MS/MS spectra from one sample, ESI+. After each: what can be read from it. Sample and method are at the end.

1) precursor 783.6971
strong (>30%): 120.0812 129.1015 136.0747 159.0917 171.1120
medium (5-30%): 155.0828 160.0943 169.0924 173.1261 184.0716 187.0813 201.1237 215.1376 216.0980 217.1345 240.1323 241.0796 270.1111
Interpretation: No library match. No formula scored well. It comes off at 452 s.

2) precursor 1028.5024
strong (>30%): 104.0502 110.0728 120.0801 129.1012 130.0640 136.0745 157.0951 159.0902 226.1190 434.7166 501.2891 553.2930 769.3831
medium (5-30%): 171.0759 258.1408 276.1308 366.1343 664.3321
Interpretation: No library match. No formula scored well. Small ions: 104.0502 C7H6N+. It comes off at 457 s.

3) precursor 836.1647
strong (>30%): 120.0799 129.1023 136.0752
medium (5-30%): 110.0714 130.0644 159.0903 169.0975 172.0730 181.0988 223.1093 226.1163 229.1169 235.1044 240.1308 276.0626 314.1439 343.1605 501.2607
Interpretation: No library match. No formula scored well. Small ions: 130.0644 C9H8N+. Commonly read as 130.0644 (indole methylene), though other structures fit. It comes off at 461 s.

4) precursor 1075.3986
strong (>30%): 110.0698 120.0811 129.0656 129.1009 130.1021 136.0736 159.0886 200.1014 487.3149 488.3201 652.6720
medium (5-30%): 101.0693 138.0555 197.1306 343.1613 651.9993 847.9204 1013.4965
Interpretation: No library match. No formula scored well. Small ions: 138.0555 C7H8NO2+. It comes off at 463 s.

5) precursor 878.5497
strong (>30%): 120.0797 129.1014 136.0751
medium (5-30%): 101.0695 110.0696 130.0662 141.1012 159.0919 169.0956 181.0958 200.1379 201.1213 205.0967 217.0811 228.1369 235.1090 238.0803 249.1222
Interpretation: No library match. No formula scored well. Small ions: 101.0695 C4H9N2O+. It comes off at 476 s.

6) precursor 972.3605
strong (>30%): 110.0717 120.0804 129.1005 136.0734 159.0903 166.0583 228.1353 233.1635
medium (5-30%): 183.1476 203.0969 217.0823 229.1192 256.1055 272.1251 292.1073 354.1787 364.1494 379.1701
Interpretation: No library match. No formula scored well. It comes off at 477 s.

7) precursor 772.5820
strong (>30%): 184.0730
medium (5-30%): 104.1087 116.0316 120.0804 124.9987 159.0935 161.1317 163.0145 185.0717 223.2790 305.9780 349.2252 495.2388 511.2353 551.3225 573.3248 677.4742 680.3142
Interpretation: Best ion formula, uncertain: C43H83NO8P+. It comes off at 618 s.

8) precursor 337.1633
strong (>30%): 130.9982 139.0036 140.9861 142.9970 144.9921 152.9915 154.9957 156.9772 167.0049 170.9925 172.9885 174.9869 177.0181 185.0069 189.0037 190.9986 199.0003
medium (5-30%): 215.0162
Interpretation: Reads as metal adduct ion. It comes off at 656 s.

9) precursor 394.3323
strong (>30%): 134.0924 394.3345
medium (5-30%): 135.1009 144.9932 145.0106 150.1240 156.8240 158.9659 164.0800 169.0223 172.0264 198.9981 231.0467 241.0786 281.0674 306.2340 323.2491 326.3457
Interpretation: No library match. No formula scored well. Small ions: 135.1009 C6H15O3+. It comes off at 836 s.

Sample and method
Sample origin: Homo sapiens
Mass spectrometer: maXis
Sample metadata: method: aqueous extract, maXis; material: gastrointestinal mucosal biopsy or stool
Title: Human dataset
MassIVE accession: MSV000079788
